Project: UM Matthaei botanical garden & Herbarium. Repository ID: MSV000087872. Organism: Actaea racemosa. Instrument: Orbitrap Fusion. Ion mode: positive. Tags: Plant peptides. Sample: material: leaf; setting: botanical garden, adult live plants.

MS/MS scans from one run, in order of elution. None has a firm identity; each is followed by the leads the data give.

{"Id": 1, "RtSeconds": 343, "ChargeState": "1+", "Precursor": 687.3691, "peaks": [[201.0390, 1.000, "C8H9O6+"], [219.0495, 0.753, "C8H11O7+"], [451.3197, 0.559, "C30H43O3+"], [115.0390, 0.549, "C5H7O3+"], [85.0288, 0.418, "C4H5O2+"], [687.3704, 0.405, "C38H55O11+ precursor"], [97.0287, 0.371, "C5H5O2+"], [433.3092, 0.350, "C30H41O2+"], [421.3468, 0.142, "C30H45O+"], [253.1943, 0.128, "C19H25+"], [87.0081, 0.126, "C3H3O3+"], [95.0859, 0.125, "C7H11+"], [469.3293, 0.124, "C30H45O4+"], [171.0287, 0.121, "C7H7O5+"], [379.2626, 0.113, "C26H35O2+"], [105.0185, 0.107, "C3H5O4+"], [393.2779, 0.096, "C27H37O2+"], [397.2728, 0.094, "C26H37O3+"], [251.1792, 0.094, "C19H23+"], [669.3613, 0.086, "C38H53O10+"], [187.1477, 0.083, "C14H19+"], [123.0804, 0.081, "C8H11O+"], [121.1011, 0.077], [109.1014, 0.075, "C8H13+"], [127.1115, 0.074, "C8H15O+"], [225.1642, 0.069, "C17H21+"], [145.1011, 0.067, "C11H13+"], [415.3002, 0.067, "C30H39O+"], [69.0341, 0.064, "C4H5O+"], [185.1325, 0.063, "C14H17+"], [119.0853, 0.063, "C9H11+"], [107.0855, 0.058, "C8H11+"], [201.1637, 0.058, "C15H21+"], [149.0959, 0.051, "C10H13O+"], [171.1161, 0.050, "C13H15+"], [169.1007, 0.049, "C13H13+"]]}
Annotation: Ion formula probably C38H55O11+. Estimated probability 0.76.

{"Id": 2, "RtSeconds": 345, "ChargeState": "1+", "Precursor": 617.3495, "peaks": [[617.3500, 1.000, "C29H54NaO12+ precursor"], [573.3599, 0.284, "C28H54NaO10+"], [351.2860, 0.205, "C20H40NaO3+"], [531.3501, 0.180, "C26H52NaO9+"], [289.0528, 0.095, "C9H14NaO9+"], [437.2858, 0.085, "C23H42NaO6+"], [599.3416, 0.072, "C29H52NaO11+"], [73.0291, 0.049, "C3H5O2+"], [201.0389, 0.049, "C8H9O6+"], [95.0858, 0.048, "C7H11+"], [449.3037, 0.037], [369.2966, 0.037, "C20H42NaO4+"], [115.0389, 0.035, "C5H7O3+"], [555.3484, 0.034, "C28H52NaO9+"], [467.3129, 0.034], [219.0488, 0.031, "C6H12NaO7+"], [393.2952, 0.030], [513.3369, 0.029], [85.0288, 0.029, "C4H5O2+"], [381.2767, 0.028], [431.2920, 0.027], [109.1012, 0.027, "C8H13+"], [203.0525, 0.024, "C6H12NaO6+"], [453.3225, 0.024, "C26H45O6+"], [251.1785, 0.024], [377.2470, 0.023], [309.2210, 0.023, "C22H29O+"], [107.0856, 0.023, "C8H11+"], [395.2566, 0.021], [379.2623, 0.020], [437.3393, 0.020], [581.3405, 0.020], [127.0385, 0.019, "C6H7O3+"], [163.0386, 0.019, "C9H7O3+"], [149.0958, 0.018, "C10H13O+"], [365.2470, 0.017]]}
Annotation: Likely formula C29H54O12 ([M+Na]+, ion C29H54NaO12+). A better scan would help confirm this. Estimated probability 0.82.

{"Id": 3, "RtSeconds": 346, "ChargeState": "1+", "Precursor": 689.3871, "peaks": [[201.0389, 1.000, "C8H9O6+"], [689.3875, 0.811, "C38H57O11+ precursor"], [219.0495, 0.807, "C8H11O7+"], [115.0390, 0.478, "C5H7O3+"], [453.3349, 0.445, "C30H45O3+"], [435.3244, 0.396, "C30H43O2+"], [85.0288, 0.389, "C4H5O2+"], [97.0287, 0.332, "C5H5O2+"], [95.0858, 0.214, "C7H11+"], [253.1954, 0.181, "C19H25+"], [671.3766, 0.179, "C38H55O10+"], [201.1635, 0.152, "C15H21+"], [381.2773, 0.146, "C26H37O2+"], [417.3130, 0.141], [145.1013, 0.125, "C11H13+"], [125.0960, 0.121, "C8H13O+"], [87.0081, 0.110, "C3H3O3+"], [109.1013, 0.107, "C8H13+"], [121.1012, 0.105], [187.1473, 0.104], [105.0183, 0.094, "C3H5O4+"], [127.0387, 0.085, "C6H7O3+"], [171.0290, 0.084, "C7H7O5+"], [399.2900, 0.084, "C26H39O3+"], [363.2683, 0.081, "C26H35O+"], [395.2961, 0.079, "C27H39O2+"], [149.0955, 0.078, "C10H13O+"], [147.1167, 0.072, "C11H15+"], [133.1012, 0.064, "C10H13+"], [185.1322, 0.062, "C14H17+"], [159.1169, 0.062, "C12H15+"], [69.0340, 0.061, "C4H5O+"], [107.0857, 0.059, "C8H11+"], [377.2838, 0.059, "C27H37O+"], [175.1481, 0.059, "C13H19+"], [161.1323, 0.058, "C12H17+"]]}
Annotation: Ion formula probably C38H57O11+. Estimated probability 0.51.

{"Id": 4, "RtSeconds": 348, "ChargeState": "1+", "Precursor": 735.3936, "peaks": [[127.0389, 1.000, "C6H7O3+"], [379.2623, 0.568, "C26H35O2+"], [145.0492, 0.498, "C6H9O4+"], [397.2729, 0.447, "C26H37O3+"], [645.3253, 0.444, "C35H49O11+"], [249.0600, 0.369, "C9H13O8+"], [85.0288, 0.349, "C4H5O2+"], [201.1634, 0.340, "C15H21+"], [411.2886, 0.301, "C27H39O3+"], [393.2784, 0.236, "C27H37O2+"], [231.0495, 0.186, "C9H11O7+"], [451.3211, 0.181, "C30H43O3+"], [191.1063, 0.149, "C12H15O2+"], [469.3310, 0.148, "C30H45O4+"], [429.2989, 0.147, "C27H41O4+"], [69.0341, 0.124, "C4H5O+"], [95.0859, 0.124, "C7H11+"], [337.2522, 0.121, "C24H33O+"], [97.0287, 0.121, "C5H5O2+"], [177.0908, 0.110, "C11H13O2+"], [603.3170, 0.103, "C33H47O10+"], [99.0443, 0.093, "C5H7O2+"], [717.3836, 0.083, "C39H57O12+"], [171.0287, 0.077, "C7H7O5+"], [253.1937, 0.074], [145.1011, 0.069, "C11H13+"], [375.2683, 0.063, "C27H35O+"], [433.3100, 0.061, "C30H41O2+"], [175.1482, 0.057, "C13H19+"], [159.1171, 0.052, "C12H15+"], [231.1387, 0.051, "C15H19O2+"], [199.1474, 0.051, "C15H19+"], [163.0385, 0.049, "C9H7O3+"], [187.1477, 0.048, "C14H19+"], [161.1318, 0.044, "C12H17+"], [105.0184, 0.043, "C3H5O4+"]]}
Annotation: Ion formula probably C39H59O13+. Estimated probability 0.79.

{"Id": 5, "RtSeconds": 348, "ChargeState": "1+", "Precursor": 647.3812, "peaks": [[127.0389, 1.000, "C6H7O3+"], [381.3145, 0.500, "C27H41O+"], [145.0493, 0.488, "C6H9O4+"], [85.0288, 0.408, "C4H5O2+"], [249.0599, 0.279, "C9H13O8+"], [85.0652, 0.152, "C5H9O+"], [97.0286, 0.146, "C5H5O2+"], [69.0341, 0.123, "C4H5O+"], [231.0495, 0.120, "C9H11O7+"], [99.0443, 0.095, "C5H7O2+"], [201.0392, 0.095, "C8H9O6+"], [187.1478, 0.090, "C14H19+"], [393.2779, 0.078, "C27H37O2+"], [95.0858, 0.078, "C7H11+"], [411.2893, 0.072, "C27H39O3+"], [115.0389, 0.068, "C5H7O3+"], [201.1631, 0.066, "C15H21+"], [145.1008, 0.066, "C11H13+"], [171.0286, 0.063, "C7H7O5+"], [219.0489, 0.062], [399.3260, 0.059, "C27H43O2+"], [253.1944, 0.058, "C19H25+"], [199.1475, 0.058, "C15H19+"], [295.2413, 0.056, "C22H31+"], [227.1781, 0.055], [105.0185, 0.054, "C3H5O4+"], [161.1321, 0.049, "C12H17+"], [173.1324, 0.047, "C13H17+"], [239.1786, 0.046, "C18H23+"], [171.1164, 0.045, "C13H15+"], [109.1013, 0.044, "C8H13+"], [119.0856, 0.043, "C9H11+"], [159.1165, 0.043, "C12H15+"], [185.1320, 0.040, "C14H17+"], [363.3058, 0.038], [147.1165, 0.038]]}
Annotation: Ion formula probably C36H55O10+. A better scan would help confirm this. Estimated probability 0.78.

{"Id": 6, "RtSeconds": 348, "ChargeState": "1+", "Precursor": 717.3833, "peaks": [[127.0388, 1.000, "C6H7O3+"], [145.0493, 0.456, "C6H9O4+"], [85.0288, 0.352, "C4H5O2+"], [451.3200, 0.287, "C30H43O3+"], [249.0596, 0.222, "C9H13O8+"], [433.3090, 0.167, "C30H41O2+"], [95.0858, 0.164, "C7H11+"], [69.0341, 0.164, "C4H5O+"], [379.2629, 0.164, "C26H35O2+"], [393.2778, 0.145, "C27H37O2+"], [231.0494, 0.133, "C9H11O7+"], [97.0288, 0.117, "C5H5O2+"], [99.0443, 0.108, "C5H7O2+"], [397.2727, 0.097, "C26H37O3+"], [145.1010, 0.089, "C11H13+"], [253.1951, 0.084, "C19H25+"], [717.3781, 0.074, "C39H57O12+ precursor"], [171.0285, 0.066, "C7H7O5+"], [469.3306, 0.058, "C30H45O4+"], [123.0805, 0.057, "C8H11O+"], [361.2523, 0.055, "C26H33O+"], [159.1166, 0.051, "C12H15+"], [187.1479, 0.050, "C14H19+"], [645.3244, 0.048, "C35H49O11+"], [201.1639, 0.047, "C15H21+"], [123.1162, 0.046, "C9H15+"], [119.0855, 0.045, "C9H11+"], [171.1166, 0.044, "C13H15+"], [173.1321, 0.044, "C13H17+"], [121.1010, 0.042], [199.1487, 0.041, "C15H19+"], [133.1006, 0.041, "C10H13+"], [109.1014, 0.039], [293.2279, 0.039], [105.0182, 0.036], [81.0702, 0.036]]}
Annotation: Ion formula probably C39H57O12+. This ion alone may not settle the call. Estimated probability 0.75.

{"Id": 7, "RtSeconds": 350, "ChargeState": "1+", "Precursor": 765.4033, "peaks": [[201.0390, 1.000, "C8H9O6+"], [115.0391, 0.690, "C5H7O3+"], [219.0496, 0.573, "C8H11O7+"], [97.0287, 0.365, "C5H5O2+"], [451.3201, 0.285, "C30H43O3+"], [433.3098, 0.275, "C30H41O2+"], [85.0288, 0.236, "C4H5O2+"], [511.3412, 0.234, "C32H47O5+"], [397.2729, 0.207, "C26H37O3+"], [379.2623, 0.153, "C26H35O2+"], [87.0080, 0.131, "C3H3O3+"], [105.0184, 0.118, "C3H5O4+"], [493.3299, 0.114, "C32H45O4+"], [415.2972, 0.111], [149.0960, 0.085, "C10H13O+"], [69.0341, 0.074, "C4H5O+"], [361.2527, 0.066, "C26H33O+"], [171.0286, 0.066, "C7H7O5+"], [107.0856, 0.057, "C8H11+"], [109.1011, 0.056, "C8H13+"], [95.0861, 0.055, "C7H11+"], [187.1482, 0.049, "C14H19+"], [335.2368, 0.047, "C24H31O+"], [125.0959, 0.041, "C8H13O+"], [377.2461, 0.037], [765.4110, 0.035, "C40H61O14+ precursor"], [237.1630, 0.033], [147.1166, 0.033], [669.3605, 0.032], [121.1009, 0.032], [173.1324, 0.032], [255.1734, 0.031], [183.0282, 0.031], [171.1166, 0.031], [241.1937, 0.029], [687.3762, 0.028]]}
Annotation: Tentatively CC(=O)OC(C1CC(C)C2C(O)(O1)C(O)C1(C)C3=CCC4C(C)(C)C(OC5OCC(O)C(O)C5OC(=O)CC(=O)O)CCC45CC35CCC21C)C(C)(C)O or a related isomer (C40H60O14, [M+H]+). Class: Steroids and steroid derivatives. Estimated probability 0.51.
Candidates for C40H60O14 [M+H]+, with the chance of each: CC(=O)OC(C1CC(C)C2C(O)(O1)C(O)C1(C)C3=CCC4C(C)(C)C(OC5OCC(O)C(O)C5OC(=O)CC(=O)O)CCC45CC35CCC21C)C(C)(C)O (0.12) | none of these (0.88)

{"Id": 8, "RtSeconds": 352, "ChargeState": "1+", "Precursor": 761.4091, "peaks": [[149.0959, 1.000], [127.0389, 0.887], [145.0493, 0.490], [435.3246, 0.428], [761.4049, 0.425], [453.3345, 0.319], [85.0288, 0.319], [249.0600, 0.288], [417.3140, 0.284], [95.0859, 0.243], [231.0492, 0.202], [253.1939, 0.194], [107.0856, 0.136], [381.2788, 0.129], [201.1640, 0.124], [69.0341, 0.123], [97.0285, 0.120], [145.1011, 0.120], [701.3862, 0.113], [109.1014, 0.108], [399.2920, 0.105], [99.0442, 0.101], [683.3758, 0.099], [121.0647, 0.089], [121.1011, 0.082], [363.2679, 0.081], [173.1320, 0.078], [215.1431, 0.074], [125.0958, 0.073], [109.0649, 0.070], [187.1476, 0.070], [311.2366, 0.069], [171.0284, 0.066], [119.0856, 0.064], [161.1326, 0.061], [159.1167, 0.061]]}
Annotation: Losses from the precursor: C2H4O2 to 701.3862. By mass alone: 173.1320 C13H17+, 161.1326 C12H17+, 159.1167 C12H15+, 145.1011 C11H13+, 119.0856 C9H11+, 109.1014 C8H13+, 109.0649 C7H9O+, 107.0856 C8H11+, 99.0442 C5H7O2+, 97.0285 C5H5O2+, 95.0859 C7H11+, 85.0288 C4H5O2+, 69.0341 C4H5O+.

{"Id": 9, "RtSeconds": 353, "ChargeState": "1+", "Precursor": 703.4048, "peaks": [[703.4017, 1.000, "C39H59O11+ precursor"], [201.0390, 0.499, "C8H9O6+"], [127.0389, 0.390, "C6H7O3+"], [85.0288, 0.315, "C4H5O2+"], [115.0391, 0.306, "C5H7O3+"], [437.3412, 0.274, "C30H45O2+"], [219.0497, 0.250, "C8H11O7+"], [97.0287, 0.234, "C5H5O2+"], [145.0494, 0.175, "C6H9O4+"], [449.3039, 0.173, "C30H41O3+"], [419.3300, 0.131, "C30H43O+"], [249.0598, 0.121, "C9H13O8+"], [95.0858, 0.115, "C7H11+"], [109.1014, 0.115, "C8H13+"], [467.3147, 0.097, "C30H43O4+"], [455.3502, 0.097, "C30H47O3+"], [201.1637, 0.096, "C15H21+"], [105.0185, 0.083, "C3H5O4+"], [253.1955, 0.071, "C19H25+"], [69.0341, 0.071, "C4H5O+"], [171.0288, 0.063, "C7H7O5+"], [291.2098, 0.057, "C22H27+"], [431.2933, 0.054, "C30H39O2+"], [87.0081, 0.052, "C3H3O3+"], [231.0493, 0.051, "C9H11O7+"], [127.1116, 0.050, "C8H15O+"], [145.1011, 0.045, "C11H13+"], [123.1168, 0.044, "C9H15+"], [309.2205, 0.039, "C22H29O+"], [159.1164, 0.036, "C12H15+"], [99.0442, 0.035, "C5H7O2+"], [171.1162, 0.034, "C13H15+"], [251.1788, 0.034, "C19H23+"], [365.2473, 0.033, "C25H33O2+"], [163.1474, 0.033, "C12H19+"], [121.1014, 0.033]]}
Annotation: Ion formula probably C39H59O11+. Estimated probability 0.84.

{"Id": 10, "RtSeconds": 359, "ChargeState": "1+", "Precursor": 603.3874, "peaks": [[603.3881, 1.000, "C35H55O8+ precursor"], [271.2051, 0.709, "C19H27O+"], [453.3355, 0.493, "C30H45O3+"], [289.2159, 0.487, "C19H29O2+"], [435.3250, 0.485, "C30H43O2+"], [253.1946, 0.484, "C19H25+"], [73.0290, 0.361, "C3H5O2+"], [95.0858, 0.294, "C7H11+"], [471.3468, 0.215, "C30H47O4+"], [121.1011, 0.195], [209.1530, 0.176, "C13H21O2+"], [243.2101, 0.176, "C18H27+"], [109.1013, 0.175, "C8H13+"], [381.2777, 0.172, "C26H37O2+"], [149.0960, 0.170, "C10H13O+"], [585.3767, 0.165, "C35H53O7+"], [133.1010, 0.157, "C10H13+"], [161.1323, 0.154, "C12H17+"], [115.0390, 0.151, "C5H7O3+"], [159.1164, 0.147, "C12H15+"], [147.1165, 0.135, "C11H15+"], [365.2832, 0.134, "C26H37O+"], [123.1168, 0.133, "C9H15+"], [107.0857, 0.131, "C8H11+"], [173.1323, 0.130, "C13H17+"], [187.1478, 0.130, "C14H19+"], [175.1481, 0.128, "C13H19+"], [145.1009, 0.126, "C11H13+"], [201.1637, 0.124, "C15H21+"], [363.2675, 0.123, "C26H35O+"], [249.1848, 0.119, "C16H25O2+"], [135.1167, 0.118, "C10H15+"], [199.1480, 0.115, "C15H19+"], [399.2884, 0.112, "C26H39O3+"], [217.1582, 0.109, "C15H21O+"], [383.2937, 0.109, "C26H39O2+"]]}
Annotation: Likely formula C35H54O8 ([M+H]+, ion C35H55O8+). Estimated probability 0.79.

{"Id": 11, "RtSeconds": 359, "ChargeState": "1+", "Precursor": 701.3882, "peaks": [[127.0389, 1.000, "C6H7O3+"], [435.3248, 0.507], [145.0494, 0.479, "C6H9O4+"], [701.3882, 0.478, "C37H58NaO11+ precursor"], [85.0288, 0.332, "C4H5O2+"], [95.0858, 0.240, "C7H11+"], [253.1949, 0.237, "C19H25+"], [249.0597, 0.181, "C9H13O8+"], [231.0494, 0.145, "C9H11O7+"], [453.3360, 0.141], [97.0288, 0.131, "C5H5O2+"], [201.1636, 0.125, "C15H21+"], [417.3141, 0.122], [69.0341, 0.121, "C4H5O+"], [145.1011, 0.116, "C11H13+"], [99.0442, 0.092, "C5H7O2+"], [233.1529, 0.088, "C15H21O2+"], [187.1475, 0.077, "C14H19+"], [273.1852, 0.070, "C18H25O2+"], [121.1011, 0.067], [159.1166, 0.066, "C12H15+"], [365.2833, 0.063], [109.1013, 0.059, "C8H13+"], [119.0855, 0.059, "C9H11+"], [149.0959, 0.058, "C10H13O+"], [147.1165, 0.057, "C11H15+"], [161.1323, 0.056, "C12H17+"], [107.0858, 0.055, "C8H11+"], [125.0961, 0.052, "C8H13O+"], [171.0286, 0.051, "C7H7O5+"], [211.1485, 0.047, "C16H19+"], [133.1011, 0.046, "C10H13+"], [135.1165, 0.045, "C10H15+"], [197.1320, 0.045, "C15H17+"], [105.0185, 0.044, "C3H5O4+"], [185.1317, 0.043, "C14H17+"]]}
Annotation: Ion formula probably C37H58NaO11+. This ion alone may not settle the call. Estimated probability 0.81.

{"Id": 12, "RtSeconds": 375, "Precursor": 729.3802, "peaks": [[729.3801, 1.000, "C38H58NaO12+ precursor"], [711.3698, 0.182, "C38H56NaO11+"], [685.3906, 0.171, "C37H58NaO10+"], [667.3799, 0.064, "C37H56NaO9+"], [493.3279, 0.025, "C30H46NaO4+"], [475.3176, 0.024, "C30H44NaO3+"], [625.3701, 0.021, "C35H54NaO8+"], [607.3597, 0.020, "C35H52NaO7+"], [433.3093, 0.018], [511.3390, 0.015, "C30H48NaO5+"], [595.3224, 0.014, "C33H48NaO8+"], [451.3199, 0.014], [201.0389, 0.013, "C8H9O6+"], [149.0959, 0.011, "C10H13O+"], [219.0500, 0.011, "C8H11O7+"], [115.0391, 0.010, "C5H7O3+"], [613.3348, 0.010], [639.3137, 0.008], [657.3241, 0.008, "C34H50NaO11+"], [397.2722, 0.005], [415.2990, 0.005]]}
Annotation: Likely formula C38H58O12 ([M+Na]+, ion C38H58NaO12+). Estimated probability 0.80.
Candidates for C38H58O12 [M+Na]+, with the chance of each: CC1C2OC(C)(C)C(O)C2(O)OC2CC3(C)C4CCC5C(C)(C)C(OC6OCC(O)C(O)C6OC(=O)CC(=O)O)CCC56CC46CCC3(C)C21 (0.18) | none of these (0.82)

{"Id": 13, "RtSeconds": 376, "ChargeState": "1+", "Precursor": 707.3969, "peaks": [[201.0390, 1.000, "C8H9O6+"], [219.0496, 0.783, "C8H11O7+"], [115.0391, 0.537, "C5H7O3+"], [97.0287, 0.290, "C5H5O2+"], [85.0288, 0.281, "C4H5O2+"], [435.3241, 0.186, "C30H43O2+"], [381.2777, 0.151, "C26H37O2+"], [253.1944, 0.134, "C19H25+"], [453.3322, 0.125], [271.2056, 0.115, "C19H27O+"], [149.0958, 0.112, "C10H13O+"], [707.3983, 0.101, "C38H59O12+ precursor"], [105.0184, 0.092, "C3H5O4+"], [87.0080, 0.092, "C3H3O3+"], [121.1012, 0.090], [201.1635, 0.087, "C15H21+"], [171.0285, 0.086, "C7H7O5+"], [95.0859, 0.083, "C7H11+"], [199.1474, 0.060, "C15H19+"], [125.0961, 0.057, "C8H13O+"], [417.3146, 0.056, "C30H41O+"], [107.0856, 0.055, "C8H11+"], [173.1324, 0.054, "C13H17+"], [399.2891, 0.053, "C26H39O3+"], [689.3849, 0.051], [159.1161, 0.050, "C12H15+"], [617.3286, 0.050], [395.2938, 0.048, "C27H39O2+"], [123.1167, 0.043, "C9H15+"], [147.1169, 0.042, "C11H15+"], [133.1012, 0.042, "C10H13+"], [289.2154, 0.042, "C19H29O2+"], [69.0342, 0.040, "C4H5O+"], [145.1006, 0.040, "C11H13+"], [671.3756, 0.039], [109.1013, 0.037]]}
Annotation: Likely formula C38H58O12 ([M+H]+, ion C38H59O12+). Class: Steroids and steroid derivatives. Estimated probability 0.88.
Candidates for C38H58O12 [M+H]+, with the chance of each: CC1C2OC(C)(C)C(O)C2(O)OC2CC3(C)C4CCC5C(C)(C)C(OC6OCC(O)C(O)C6OC(=O)CC(=O)O)CCC56CC46CCC3(C)C21 (0.09) | CC1CC2OC3(OC2C(C)(C)O)C1C1(C)CCC24CC25CCC(OC2OCC(O)C(O)C2OC(=O)CC(=O)O)C(C)(C)C5CCC4C1(C)C3O (in silico) (0.07) | none of these (0.84)

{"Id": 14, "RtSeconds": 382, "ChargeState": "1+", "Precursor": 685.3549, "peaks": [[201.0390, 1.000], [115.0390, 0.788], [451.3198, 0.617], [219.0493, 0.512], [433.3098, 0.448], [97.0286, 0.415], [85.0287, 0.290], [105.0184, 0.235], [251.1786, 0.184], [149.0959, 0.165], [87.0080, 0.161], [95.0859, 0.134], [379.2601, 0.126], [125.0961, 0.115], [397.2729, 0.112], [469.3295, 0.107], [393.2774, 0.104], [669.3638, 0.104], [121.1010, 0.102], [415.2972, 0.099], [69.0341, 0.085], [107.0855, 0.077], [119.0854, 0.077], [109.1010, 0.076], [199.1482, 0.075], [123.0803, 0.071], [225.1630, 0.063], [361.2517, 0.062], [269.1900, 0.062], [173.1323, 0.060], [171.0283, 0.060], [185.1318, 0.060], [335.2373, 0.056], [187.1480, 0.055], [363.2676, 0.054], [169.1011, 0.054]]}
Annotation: Candidate ion formulas, none certain: C31H58O14P+, score 0.23; C33H53N2O13+, score 0.11. By mass alone: 173.1323 C13H17+, 169.1011 C13H13+, 119.0854 C9H11+, 115.0390 C5H7O3+, 109.1010 C8H13+, 107.0855 C8H11+, 105.0184 C3H5O4+, 97.0286 C5H5O2+, 95.0859 C7H11+, 87.0080 C3H3O3+, 85.0287 C4H5O2+, 69.0341 C4H5O+.

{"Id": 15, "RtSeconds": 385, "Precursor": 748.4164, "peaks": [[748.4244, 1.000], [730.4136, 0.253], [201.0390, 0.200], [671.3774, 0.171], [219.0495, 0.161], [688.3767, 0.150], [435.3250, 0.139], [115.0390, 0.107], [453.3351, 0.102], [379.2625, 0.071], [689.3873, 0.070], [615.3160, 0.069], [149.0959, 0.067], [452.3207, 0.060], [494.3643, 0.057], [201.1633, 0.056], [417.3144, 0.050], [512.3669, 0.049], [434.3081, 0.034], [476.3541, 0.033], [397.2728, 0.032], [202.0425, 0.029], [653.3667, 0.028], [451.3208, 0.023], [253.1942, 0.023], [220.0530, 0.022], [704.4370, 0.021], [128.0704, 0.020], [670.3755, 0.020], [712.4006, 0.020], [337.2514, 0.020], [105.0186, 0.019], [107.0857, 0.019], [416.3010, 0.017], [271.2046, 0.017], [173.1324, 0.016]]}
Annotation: By mass alone: 173.1324 C13H17+, 115.0390 C5H7O3+, 107.0857 C8H11+, 105.0186 C3H5O4+.

{"Id": 16, "RtSeconds": 386, "ChargeState": "1+", "Precursor": 689.3868, "peaks": [[201.0390, 1.000, "C8H9O6+"], [115.0390, 0.728, "C5H7O3+"], [219.0495, 0.688, "C8H11O7+"], [97.0287, 0.371, "C5H5O2+"], [689.3871, 0.368, "C38H57O11+ precursor"], [435.3250, 0.295, "C30H43O2+"], [85.0288, 0.286, "C4H5O2+"], [453.3353, 0.219, "C30H45O3+"], [253.1949, 0.210, "C19H25+"], [271.2047, 0.184, "C19H27O+"], [105.0184, 0.162, "C3H5O4+"], [95.0858, 0.140, "C7H11+"], [87.0080, 0.119, "C3H3O3+"], [149.0958, 0.115, "C10H13O+"], [671.3766, 0.090, "C38H55O10+"], [121.1010, 0.090], [133.1013, 0.087, "C10H13+"], [107.0858, 0.086, "C8H11+"], [381.2788, 0.085, "C26H37O2+"], [201.1626, 0.079], [399.2929, 0.078], [187.1486, 0.074, "C14H19+"], [173.1324, 0.071, "C13H17+"], [145.1013, 0.071, "C11H13+"], [171.0290, 0.070, "C7H7O5+"], [109.1013, 0.068, "C8H13+"], [289.2157, 0.067, "C19H29O2+"], [417.3140, 0.061, "C30H41O+"], [199.1479, 0.057, "C15H19+"], [209.1534, 0.055, "C13H21O2+"], [161.1320, 0.055, "C12H17+"], [147.1168, 0.054, "C11H15+"], [119.0855, 0.053, "C9H11+"], [363.2668, 0.052, "C26H35O+"], [125.0959, 0.050, "C8H13O+"], [159.1166, 0.049, "C12H15+"]]}
Annotation: Ion formula probably C38H57O11+. Estimated probability 0.51.
